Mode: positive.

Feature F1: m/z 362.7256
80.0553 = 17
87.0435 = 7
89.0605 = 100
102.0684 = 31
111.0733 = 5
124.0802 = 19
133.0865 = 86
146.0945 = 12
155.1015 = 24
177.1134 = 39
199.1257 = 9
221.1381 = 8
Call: Low-mass fragments fit 89.0605 C4H9O2+, 87.0435 C4H7O2+. Formula: undetermined. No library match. Eluted at 3.1 min.

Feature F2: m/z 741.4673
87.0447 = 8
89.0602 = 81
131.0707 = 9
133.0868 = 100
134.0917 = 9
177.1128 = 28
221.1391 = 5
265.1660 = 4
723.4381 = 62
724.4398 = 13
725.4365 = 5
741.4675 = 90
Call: Low-mass fragments fit 131.0707 C6H11O3+, 89.0602 C4H9O2+, 87.0447 C4H7O2+. Formula: undetermined. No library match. Eluted at 3.2 min.

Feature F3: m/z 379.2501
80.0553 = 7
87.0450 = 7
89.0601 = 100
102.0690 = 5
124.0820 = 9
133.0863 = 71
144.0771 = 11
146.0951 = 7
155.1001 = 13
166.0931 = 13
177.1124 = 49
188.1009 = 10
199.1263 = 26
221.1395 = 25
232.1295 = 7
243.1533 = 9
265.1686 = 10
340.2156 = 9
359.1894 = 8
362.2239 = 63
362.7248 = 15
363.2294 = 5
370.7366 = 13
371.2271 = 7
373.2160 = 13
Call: Tentative composition C22H35O5+. A better scan would help confirm this. (p = 0.71). Eluted at 3.2 min.

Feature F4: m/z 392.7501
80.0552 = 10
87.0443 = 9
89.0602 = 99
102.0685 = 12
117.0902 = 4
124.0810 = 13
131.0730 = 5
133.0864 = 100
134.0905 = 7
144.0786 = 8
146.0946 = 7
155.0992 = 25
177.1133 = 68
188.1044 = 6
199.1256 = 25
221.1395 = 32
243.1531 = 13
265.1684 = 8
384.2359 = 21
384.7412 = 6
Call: Low-mass fragments fit 89.0602 C4H9O2+, 87.0443 C4H7O2+. Formula: undetermined. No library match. Eluted at 3.2 min.

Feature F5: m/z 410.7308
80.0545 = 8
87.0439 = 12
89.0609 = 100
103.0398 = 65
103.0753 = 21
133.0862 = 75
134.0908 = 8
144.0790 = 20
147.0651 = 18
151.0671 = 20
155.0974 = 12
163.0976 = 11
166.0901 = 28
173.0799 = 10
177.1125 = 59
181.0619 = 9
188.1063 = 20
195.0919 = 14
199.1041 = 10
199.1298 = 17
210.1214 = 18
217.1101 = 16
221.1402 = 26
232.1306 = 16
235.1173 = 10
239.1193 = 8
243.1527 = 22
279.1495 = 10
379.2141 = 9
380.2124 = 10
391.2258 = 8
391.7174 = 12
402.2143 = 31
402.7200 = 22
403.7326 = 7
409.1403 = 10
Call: Low-mass fragments fit 103.0398 C4H7O3+, 87.0439 C4H7O2+. Formula: undetermined. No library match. Eluted at 3.2 min.

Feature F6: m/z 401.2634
80.0553 = 12
87.0442 = 10 = C4H7O2+
89.0604 = 100 = C4H9O2+
102.0684 = 11
124.0842 = 7
131.0709 = 6 = C6H11O3+
133.0868 = 80
144.0807 = 4 = C10H10N+
146.0961 = 4 = C10H12N+
155.0999 = 13
163.0285 = 4
164.1059 = 8 = C10H14NO+
166.0906 = 9
177.1137 = 60
178.1185 = 4
188.1057 = 18 = C12H14NO+
199.1274 = 21
210.1195 = 11
219.1250 = 4
221.1388 = 38 = C10H21O5+ loss of C10H16N2O
232.1320 = 6
239.1534 = 8
243.1530 = 20
254.1452 = 7
265.1650 = 16 = C12H25O6+ loss of C8H12N2
287.1777 = 4
309.1944 = 5
340.2085 = 9
362.2180 = 5
384.2374 = 77 = C20H34NO6+ loss of NH3
384.7371 = 14
385.2371 = 7
392.7517 = 14
393.2492 = 10
395.2311 = 11
395.7276 = 4
Call: Tentative composition C20H37N2O6+. A better scan would help confirm this. (p = 0.71). Eluted at 3.2 min.

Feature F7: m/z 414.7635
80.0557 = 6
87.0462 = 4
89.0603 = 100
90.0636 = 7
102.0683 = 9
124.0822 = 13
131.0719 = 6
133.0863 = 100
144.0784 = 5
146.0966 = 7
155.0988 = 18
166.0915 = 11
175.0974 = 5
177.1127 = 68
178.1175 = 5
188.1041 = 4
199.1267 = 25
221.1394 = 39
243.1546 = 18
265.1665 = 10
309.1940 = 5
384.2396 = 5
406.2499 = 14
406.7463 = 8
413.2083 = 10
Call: Low-mass fragments fit 146.0966 C10H12N+, 89.0603 C4H9O2+. Formula: undetermined. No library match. Eluted at 3.2 min.

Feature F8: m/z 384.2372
80.0563 = 8
87.0448 = 10 = C4H7O2+
89.0605 = 100 = C4H9O2+
90.0653 = 4
102.0682 = 23
103.0415 = 5
107.0707 = 5 = C4H11O3+
124.0813 = 17
133.0863 = 98
134.0891 = 4
146.0946 = 14
155.0999 = 23
164.1055 = 5
177.1129 = 46
199.1262 = 17
221.1409 = 9
384.2349 = 5 = precursor
Call: Tentative composition C20H34NO6+. A better scan would help confirm this. (p = 0.86). Eluted at 3.2 min.

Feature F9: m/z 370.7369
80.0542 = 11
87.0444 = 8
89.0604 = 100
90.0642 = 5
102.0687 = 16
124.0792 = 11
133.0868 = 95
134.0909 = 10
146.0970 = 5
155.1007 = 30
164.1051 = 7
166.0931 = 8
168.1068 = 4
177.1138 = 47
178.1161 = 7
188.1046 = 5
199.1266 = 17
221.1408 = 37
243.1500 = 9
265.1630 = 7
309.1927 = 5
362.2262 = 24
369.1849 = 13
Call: Low-mass fragments fit 89.0604 C4H9O2+, 87.0444 C4H7O2+. Formula: undetermined. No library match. Eluted at 3.1 min.

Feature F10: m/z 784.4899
87.0451 = 6
89.0596 = 28 = C4H9O2+ (piece *CCOCCO)
131.0714 = 3
133.0865 = 38
134.0893 = 3
175.0977 = 3
177.1133 = 13
221.1407 = 3
767.4643 = 14 = C34H71O18+ loss of NH3
768.4657 = 6
784.4913 = 100 = precursor
Call: Likely HO-PEG17-OH, OCCOCCOCCOCCOCCOCCOCCOCCOCCOCCOCCOCCOCCOCCOCCOCCOCCO (C34H70O18, [M+NH4]+). (p = 0.80). Eluted at 3.2 min.
Structure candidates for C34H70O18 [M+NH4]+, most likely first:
- HO-PEG17-OH, OCCOCCOCCOCCOCCOCCOCCOCCOCCOCCOCCOCCOCCOCCOCCOCCOCCO 80%
- none of these 20%

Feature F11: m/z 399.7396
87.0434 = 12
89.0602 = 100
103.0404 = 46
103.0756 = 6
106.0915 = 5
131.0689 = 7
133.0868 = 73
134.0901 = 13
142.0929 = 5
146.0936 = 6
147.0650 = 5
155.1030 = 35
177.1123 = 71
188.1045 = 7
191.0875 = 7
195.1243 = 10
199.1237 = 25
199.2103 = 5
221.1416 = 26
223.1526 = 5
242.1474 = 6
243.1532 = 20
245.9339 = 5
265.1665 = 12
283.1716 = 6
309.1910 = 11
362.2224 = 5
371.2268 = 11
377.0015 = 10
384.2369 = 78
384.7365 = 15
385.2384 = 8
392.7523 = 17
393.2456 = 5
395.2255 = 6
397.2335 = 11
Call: Low-mass fragments fit 103.0756 C5H11O2+, 89.0602 C4H9O2+, 87.0434 C4H7O2+. Formula: undetermined. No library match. Eluted at 3.2 min.

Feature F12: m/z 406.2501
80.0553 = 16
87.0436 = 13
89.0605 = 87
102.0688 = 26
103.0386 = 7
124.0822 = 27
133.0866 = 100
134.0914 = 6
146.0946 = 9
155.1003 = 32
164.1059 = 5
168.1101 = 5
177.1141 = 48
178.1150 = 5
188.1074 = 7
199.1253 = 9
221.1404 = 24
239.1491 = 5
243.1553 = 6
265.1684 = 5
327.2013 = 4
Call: Low-mass fragments fit 103.0386 C4H7O3+, 89.0605 C4H9O2+, 87.0436 C4H7O2+. Formula: undetermined. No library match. Eluted at 3.2 min.

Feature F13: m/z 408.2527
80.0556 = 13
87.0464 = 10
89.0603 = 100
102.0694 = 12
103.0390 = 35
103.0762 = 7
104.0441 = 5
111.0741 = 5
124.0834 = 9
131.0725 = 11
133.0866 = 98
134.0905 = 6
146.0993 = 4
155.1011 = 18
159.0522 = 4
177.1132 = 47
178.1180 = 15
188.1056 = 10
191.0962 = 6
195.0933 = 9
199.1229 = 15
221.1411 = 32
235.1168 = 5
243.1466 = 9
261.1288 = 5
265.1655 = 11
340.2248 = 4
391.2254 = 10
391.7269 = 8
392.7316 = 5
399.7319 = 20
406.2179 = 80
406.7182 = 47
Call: Low-mass fragments fit 103.0762 C5H11O2+, 103.0390 C4H7O3+, 89.0603 C4H9O2+. Formula: undetermined. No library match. Eluted at 3.2 min.

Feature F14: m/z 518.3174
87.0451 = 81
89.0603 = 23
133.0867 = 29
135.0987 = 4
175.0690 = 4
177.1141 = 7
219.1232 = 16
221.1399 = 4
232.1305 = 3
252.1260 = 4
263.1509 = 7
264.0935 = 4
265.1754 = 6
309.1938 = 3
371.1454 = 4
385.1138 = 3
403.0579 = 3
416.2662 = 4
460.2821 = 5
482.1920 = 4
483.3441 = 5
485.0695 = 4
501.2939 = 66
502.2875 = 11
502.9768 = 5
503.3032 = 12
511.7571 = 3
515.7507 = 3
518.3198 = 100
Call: Tentative composition C22H48NO12+. A better scan would help confirm this. Eluted at 3.1 min.

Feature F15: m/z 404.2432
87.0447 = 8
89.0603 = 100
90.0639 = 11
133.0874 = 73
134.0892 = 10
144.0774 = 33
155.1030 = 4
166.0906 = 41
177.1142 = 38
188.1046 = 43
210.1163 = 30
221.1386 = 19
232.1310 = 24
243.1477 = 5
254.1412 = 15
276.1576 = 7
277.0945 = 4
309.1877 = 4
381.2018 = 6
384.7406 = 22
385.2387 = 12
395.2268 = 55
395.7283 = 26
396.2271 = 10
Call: Low-mass fragments fit 89.0603 C4H9O2+, 87.0447 C4H7O2+. Formula: undetermined. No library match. Eluted at 3.2 min.

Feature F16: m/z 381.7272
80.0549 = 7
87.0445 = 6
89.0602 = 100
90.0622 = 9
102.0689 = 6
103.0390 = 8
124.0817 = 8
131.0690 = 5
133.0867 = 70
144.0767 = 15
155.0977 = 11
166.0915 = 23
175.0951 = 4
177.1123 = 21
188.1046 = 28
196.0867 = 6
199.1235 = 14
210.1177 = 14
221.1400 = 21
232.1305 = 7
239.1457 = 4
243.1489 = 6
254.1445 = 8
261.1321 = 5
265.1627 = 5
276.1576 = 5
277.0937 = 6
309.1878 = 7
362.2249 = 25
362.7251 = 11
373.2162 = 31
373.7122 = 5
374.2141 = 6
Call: Low-mass fragments fit 103.0390 C4H7O3+, 89.0602 C4H9O2+, 87.0445 C4H7O2+. Formula: undetermined. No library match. Eluted at 3.2 min.

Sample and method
Species: Homo sapiens
Instrument: maXis
Study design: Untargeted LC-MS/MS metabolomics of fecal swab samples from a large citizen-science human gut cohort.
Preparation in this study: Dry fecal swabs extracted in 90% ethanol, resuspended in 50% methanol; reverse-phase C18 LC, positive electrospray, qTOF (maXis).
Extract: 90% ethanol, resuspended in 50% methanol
Material: feces
Title: AmericanGut3K dataset
Keywords: Fecal
